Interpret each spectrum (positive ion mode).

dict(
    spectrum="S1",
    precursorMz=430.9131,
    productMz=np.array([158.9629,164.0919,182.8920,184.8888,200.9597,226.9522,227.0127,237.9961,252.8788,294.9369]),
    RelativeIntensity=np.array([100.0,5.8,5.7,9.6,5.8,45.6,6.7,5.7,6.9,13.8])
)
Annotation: Likely inorganic or metal-containing ion. This scan alone may not settle the call. Retention time: 16.2 min.

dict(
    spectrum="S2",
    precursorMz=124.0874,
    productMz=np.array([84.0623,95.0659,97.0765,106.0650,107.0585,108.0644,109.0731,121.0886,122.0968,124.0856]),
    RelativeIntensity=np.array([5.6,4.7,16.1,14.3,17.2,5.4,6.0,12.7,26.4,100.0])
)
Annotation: Ion formula C6H10N3+; adduct and structure open. This scan alone may not settle the call. Retention time: 16.2 min.

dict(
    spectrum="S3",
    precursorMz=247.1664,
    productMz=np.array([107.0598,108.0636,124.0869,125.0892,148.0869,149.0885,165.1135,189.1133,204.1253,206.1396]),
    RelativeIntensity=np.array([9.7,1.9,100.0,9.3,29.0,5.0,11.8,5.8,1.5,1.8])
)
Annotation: Tentative composition C12H19N6+. Retention time: 16.3 min.
Peak assignments: 189.1133 C10H13N4+ loss of C2H6N2 | 165.1135 C8H13N4+ loss of C4H6N2 | 148.0869 C8H10N3+ loss of C4H9N3 | 124.0869 C6H10N3+ | 107.0598 C6H7N2+

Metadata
Source: Homo sapiens
Instrument: maXis
Material: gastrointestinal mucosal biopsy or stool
Method: aqueous extract, maXis
Dataset: Human dataset
